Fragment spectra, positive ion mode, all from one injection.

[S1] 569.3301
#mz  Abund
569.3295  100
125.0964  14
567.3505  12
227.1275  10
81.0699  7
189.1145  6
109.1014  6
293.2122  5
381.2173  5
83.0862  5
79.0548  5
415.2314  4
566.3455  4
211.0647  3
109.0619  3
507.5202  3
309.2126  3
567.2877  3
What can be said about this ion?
Best ion formula, uncertain: C28H50NaO10+. This ion alone may not settle the call. Eluted at 4.3 min.

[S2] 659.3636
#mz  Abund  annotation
227.1302  100  C12H19O4+
435.2394  59  C24H35O7+
471.2581  54  C24H39O9+
453.2511  53  C24H37O8+
605.3289  49
397.2247  30  C21H33O7+
415.2315  25
623.3465  24  C33H51O11+ loss of 2 H2O
135.1191  23
163.1119  22  C11H15O+
125.0941  20
606.3394  17  C33H50O10+•
641.3513  17
624.3450  16
265.1451  16  C15H21O4+
454.2540  16
228.1318  14
472.2645  14
What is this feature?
Best ion formula, uncertain: C33H55O13+. A better scan would help confirm this. Estimated probability 0.67. Eluted at 4.3 min.

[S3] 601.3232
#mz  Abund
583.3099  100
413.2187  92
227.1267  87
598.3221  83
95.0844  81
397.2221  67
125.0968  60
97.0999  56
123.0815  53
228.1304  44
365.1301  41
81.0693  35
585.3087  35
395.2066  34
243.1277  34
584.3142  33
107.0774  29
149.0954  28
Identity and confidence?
Composition C30H49O12+; not identified further. A better scan would help confirm this. Eluted at 4.4 min.

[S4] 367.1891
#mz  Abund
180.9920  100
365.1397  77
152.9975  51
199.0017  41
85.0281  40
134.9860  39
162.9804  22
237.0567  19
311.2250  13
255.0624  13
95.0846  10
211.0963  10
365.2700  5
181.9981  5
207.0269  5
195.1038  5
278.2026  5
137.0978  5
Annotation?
Best ion formula, uncertain: C16H32O7P+. A better scan would help confirm this. Some main peaks are unassigned, so the spectrum may be mixed. Eluted at 4.4 min.

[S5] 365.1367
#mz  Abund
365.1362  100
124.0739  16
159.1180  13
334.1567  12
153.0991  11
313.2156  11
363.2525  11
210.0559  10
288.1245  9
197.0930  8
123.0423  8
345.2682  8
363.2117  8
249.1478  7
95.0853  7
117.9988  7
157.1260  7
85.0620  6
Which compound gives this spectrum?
Best ion formula, uncertain: C20H22NaO5+. A better scan would help confirm this. Eluted at 4.6 min.

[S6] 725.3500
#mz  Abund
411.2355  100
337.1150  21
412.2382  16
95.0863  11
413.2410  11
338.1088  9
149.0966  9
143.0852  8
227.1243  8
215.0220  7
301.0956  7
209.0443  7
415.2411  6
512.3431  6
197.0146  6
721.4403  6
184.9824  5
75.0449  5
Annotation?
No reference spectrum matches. Formula: undetermined. Fragments with one fitting formula: 95.0863 C7H11+, 75.0449 C3H7O2+. Eluted at 4.8 min.

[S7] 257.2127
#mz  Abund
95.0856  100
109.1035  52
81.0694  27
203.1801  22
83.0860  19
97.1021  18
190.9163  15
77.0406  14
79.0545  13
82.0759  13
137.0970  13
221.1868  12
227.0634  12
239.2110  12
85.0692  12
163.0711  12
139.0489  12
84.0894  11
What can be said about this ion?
Composition C15H29O3+; not identified further. Some main peaks are unassigned, so the spectrum may be mixed. Eluted at 4.9 min.

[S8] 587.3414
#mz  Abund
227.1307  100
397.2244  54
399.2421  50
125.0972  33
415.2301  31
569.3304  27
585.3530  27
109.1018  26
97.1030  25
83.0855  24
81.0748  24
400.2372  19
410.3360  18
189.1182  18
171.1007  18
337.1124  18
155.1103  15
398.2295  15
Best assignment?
Best ion formula, uncertain: C30H51O11+. A better scan would help confirm this. Some main peaks are unassigned, so the spectrum may be mixed. Eluted at 4.9 min.

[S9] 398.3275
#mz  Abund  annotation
398.3282  100  C23H44NO4+ (precursor)
85.0287  45  C4H5O2+
339.2507  10
209.1191  4  C12H17O3+
144.1030  4  C7H14NO2+
86.0318  3
159.1185  2  C12H15+
363.2526  2
83.0858  2  C6H11+
237.2235  2
337.1102  2
219.2096  2
269.1794  1
338.1075  1
135.1180  1
125.0964  1
149.0986  1
139.1147  1
Which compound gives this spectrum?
Composition C23H44NO4+; not identified further. Likely class: Fatty Acyls. Estimated probability 1.00. Eluted at 5.0 min.

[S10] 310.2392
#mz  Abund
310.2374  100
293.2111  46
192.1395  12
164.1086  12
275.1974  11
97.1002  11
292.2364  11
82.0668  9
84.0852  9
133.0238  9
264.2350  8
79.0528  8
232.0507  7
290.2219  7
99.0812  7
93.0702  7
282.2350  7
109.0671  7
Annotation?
Composition C18H32NO3+; not identified further. Eluted at 5.0 min.

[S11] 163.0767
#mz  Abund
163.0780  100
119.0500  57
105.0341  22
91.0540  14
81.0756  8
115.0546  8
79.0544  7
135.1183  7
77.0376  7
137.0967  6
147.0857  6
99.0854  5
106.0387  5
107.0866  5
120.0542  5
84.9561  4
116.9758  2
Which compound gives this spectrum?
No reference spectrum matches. Formula candidates: C10H11O2+, score 0.76. Assuming C10H11O2+: assigned ions: 119.0500 C8H7O+, 115.0546 C9H7+, 107.0866 C8H11+, 105.0341 C7H5O+, 91.0540 C7H7+, 79.0544 C6H7+. Eluted at 5.0 min.

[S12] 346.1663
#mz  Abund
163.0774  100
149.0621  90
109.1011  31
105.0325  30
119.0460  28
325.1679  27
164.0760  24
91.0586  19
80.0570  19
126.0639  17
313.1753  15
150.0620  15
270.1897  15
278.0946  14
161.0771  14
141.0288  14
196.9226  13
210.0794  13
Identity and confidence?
Composition C19H24NO5+; not identified further. Some main peaks are unassigned, so the spectrum may be mixed. Eluted at 5.1 min.

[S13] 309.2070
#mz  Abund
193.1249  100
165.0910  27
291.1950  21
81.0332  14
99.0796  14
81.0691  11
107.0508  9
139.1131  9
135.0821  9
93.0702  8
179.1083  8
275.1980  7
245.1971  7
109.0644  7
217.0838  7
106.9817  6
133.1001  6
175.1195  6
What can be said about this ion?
Best ion formula, uncertain: C18H29O4+. Some main peaks are unassigned, so the spectrum may be mixed. Eluted at 5.1 min.

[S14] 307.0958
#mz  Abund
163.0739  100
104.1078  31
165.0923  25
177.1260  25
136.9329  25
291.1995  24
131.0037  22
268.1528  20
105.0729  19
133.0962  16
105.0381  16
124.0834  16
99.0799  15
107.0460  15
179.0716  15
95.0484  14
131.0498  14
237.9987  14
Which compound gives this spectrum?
Best ion formula, uncertain: C17H16NaO4+. Some main peaks are unassigned, so the spectrum may be mixed. Eluted at 5.1 min.

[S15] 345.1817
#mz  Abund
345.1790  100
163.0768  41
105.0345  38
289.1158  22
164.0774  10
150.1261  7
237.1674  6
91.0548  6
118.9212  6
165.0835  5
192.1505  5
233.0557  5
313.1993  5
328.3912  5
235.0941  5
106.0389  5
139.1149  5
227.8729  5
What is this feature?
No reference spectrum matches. Formula: undetermined. Fragments with one fitting formula: 91.0548 C7H7+. Eluted at 5.1 min.

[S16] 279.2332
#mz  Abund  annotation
81.0700  100  C6H9+
95.0854  70  C7H11+
279.2350  53  C18H31O2+ (precursor)
109.1009  50  C8H13+
137.1327  31  C10H17+
93.0701  19  C7H9+
79.0532  17
135.1190  17
123.1190  16
119.0885  11
91.0515  10
173.1339  9
179.1443  9  C12H19O+
151.1131  9  C10H15O+
133.1060  8
97.0639  8
223.1687  8
83.0880  7
Identity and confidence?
Likely the lipid FA 18:3 (C18H30O2, [M+H]+). Estimated probability 0.79. Eluted at 5.2 min.

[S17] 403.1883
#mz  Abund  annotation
163.0768  100  C10H11O2+
105.0339  31  C7H5O+
164.0797  12
106.0374  3
Which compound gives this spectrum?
Best ion formula, uncertain: C21H27N2O6+. Estimated probability 0.73. Eluted at 5.5 min.

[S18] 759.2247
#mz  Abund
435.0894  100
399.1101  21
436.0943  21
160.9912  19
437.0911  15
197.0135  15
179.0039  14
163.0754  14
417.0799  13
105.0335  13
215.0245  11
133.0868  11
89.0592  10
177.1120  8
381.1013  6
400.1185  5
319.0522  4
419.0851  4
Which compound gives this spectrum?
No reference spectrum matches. Formula: undetermined. Fragments with one fitting formula: 133.0868 C6H13O3+, 89.0592 C4H9O2+. Eluted at 5.5 min.

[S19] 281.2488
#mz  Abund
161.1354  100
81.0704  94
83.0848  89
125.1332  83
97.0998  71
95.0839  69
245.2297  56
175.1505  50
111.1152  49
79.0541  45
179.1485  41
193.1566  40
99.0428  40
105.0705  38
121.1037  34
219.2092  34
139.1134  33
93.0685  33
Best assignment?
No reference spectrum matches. Formula: undetermined. Fragments with one fitting formula: 125.1332 C9H17+, 81.0704 C6H9+, 79.0541 C6H7+. Eluted at 5.5 min.

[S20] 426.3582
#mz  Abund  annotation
426.3594  100  C25H48NO4+ (precursor)
85.0288  62  C4H5O2+
89.0599  8
86.0324  5
239.1508  4
163.0770  4  C10H11O2+
162.1113  4
109.1019  4  C8H13+
144.1051  4
197.0193  3
177.1180  3
424.7759  3
87.0533  3
367.2934  3
297.2070  3  C17H29O4+
399.1174  3
105.0344  3  C7H5O+
133.0993  2
What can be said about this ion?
Best ion formula, uncertain: C25H48NO4+. Estimated probability 0.88. Eluted at 5.5 min.

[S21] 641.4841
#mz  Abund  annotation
133.0865  100  C6H13O3+
89.0600  95  C4H9O2+
177.1131  45  C8H17O4+
85.1015  37  C6H13+
99.1172  21  C7H15+
113.1334  17  C8H17+
117.0915  11  C6H13O2+
221.1416  11
127.1496  8  C9H19+
459.2796  7  C20H43O11+
183.2139  7
271.2635  7  C17H35O2+
315.2880  6
641.4850  6  C33H69O11+ (precursor)
111.1182  6  C8H15+
135.1010  6
227.2390  6  C15H31O+
87.0444  5  C4H7O2+
What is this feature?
[M+H]+ of C33H68O11; a weak lead is C13-Alcohol-10-ethoxylate, CCCCCCCCCCCCCOCCOCCOCCOCCOCCOCCOCCOCCOCCOCCO or something close to it. Estimated probability 0.51. Eluted at 5.9 min.
Ranked candidates for C33H68O11 [M+H]+: C13-Alcohol-10-ethoxylate, CCCCCCCCCCCCCOCCOCCOCCOCCOCCOCCOCCOCCOCCOCCO: 34%; CC(C)CCCCCCCCCCOCCOCCOCCOCCOCCOCCOCCOCCOCCOCCO: 3%; something else: 63%

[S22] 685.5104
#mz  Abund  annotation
89.0600  100  C4H9O2+
133.0863  81  C6H13O3+
177.1134  44  C8H17O4+
85.1013  15  C6H13+
183.2123  12  C13H27+
113.1327  12  C8H17+
221.1411  11
99.1167  11  C7H15+
117.0922  10  C6H13O2+
127.1492  10  C9H19+
227.2367  10  C15H31O+
503.3072  9  C22H47O12+
271.2670  7
178.1167  6
685.5125  6  C35H73O12+ (precursor)
87.0438  6  C4H7O2+
315.2931  5
83.0855  5  C6H11+
Identity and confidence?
[M+H]+ of C35H72O12; a weak lead is CCCCCCCCCCCCCOCCOCCOCCOCCOCCOCCOCCOCCOCCOCCOCCO or something close to it. Estimated probability 0.51. Eluted at 6.1 min.
Ranked candidates for C35H72O12 [M+H]+: CCCCCCCCCCCCCOCCOCCOCCOCCOCCOCCOCCOCCOCCOCCOCCO: 37%; CC(C)CCCCCCCCCCOCCOCCOCCOCCOCCOCCOCCOCCOCCOCCOCCO: 4%; something else: 59%

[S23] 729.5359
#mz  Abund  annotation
89.0601  100  C4H9O2+
133.0860  99  C6H13O3+
177.1133  71  C8H17O4+
183.2132  36
99.1157  16
221.1424  15
227.2396  13
113.1330  12  C8H17+
127.1511  12
85.1013  12  C6H13+
271.2607  9
87.0445  8  C4H7O2+
90.0632  8
131.0700  8  C6H11O3+
315.2965  7
175.1006  7
729.5412  7  C37H77O13+ (precursor)
547.3362  6  C24H51O13+
Identity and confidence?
[M+H]+ of C37H76O13; a weak lead is CCCCCCCCCCCCCOCCOCCOCCOCCOCCOCCOCCOCCOCCOCCOCCOCCO or something close to it. Estimated probability 0.50. Eluted at 6.2 min.
Ranked candidates for C37H76O13 [M+H]+: CCCCCCCCCCCCCOCCOCCOCCOCCOCCOCCOCCOCCOCCOCCOCCOCCO: 36%; CC(C)CCCCCCCCCCOCCOCCOCCOCCOCCOCCOCCOCCOCCOCCOCCOCCO: 6%; CCCCCCC(CCCCC)COCCOCCOCCOCCOCCOCCOCCOCCOCCOCCOCCOCCO: 5%; CCCCCCCC(CCCCC)OCCOCCOCCOCCOCCOCCOCCOCCOCCOCCOCCOCCO: 4%; something else: 49%

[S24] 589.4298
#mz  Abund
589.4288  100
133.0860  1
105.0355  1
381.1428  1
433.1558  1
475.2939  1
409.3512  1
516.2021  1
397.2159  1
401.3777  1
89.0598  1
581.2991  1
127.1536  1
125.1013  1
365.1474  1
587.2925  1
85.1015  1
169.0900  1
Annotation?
Best ion formula, uncertain: C30H62NaO9+. This ion alone may not settle the call. Eluted at 6.3 min.

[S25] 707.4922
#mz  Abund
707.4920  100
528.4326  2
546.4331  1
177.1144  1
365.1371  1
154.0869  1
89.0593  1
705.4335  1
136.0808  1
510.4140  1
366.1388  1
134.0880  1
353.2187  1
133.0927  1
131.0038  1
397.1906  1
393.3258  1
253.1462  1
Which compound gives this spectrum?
Best ion formula, uncertain: C35H72NaO12+. This ion alone may not settle the call. Eluted at 6.4 min.

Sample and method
Species: Homo sapiens
Instrument: maXis
Clinical group: rotavirus vaccine non-responder
Cesarean delivery: No
Extract: 90% ethanol
Treatment: antibiotic use: <1 week
Material: stool
Project: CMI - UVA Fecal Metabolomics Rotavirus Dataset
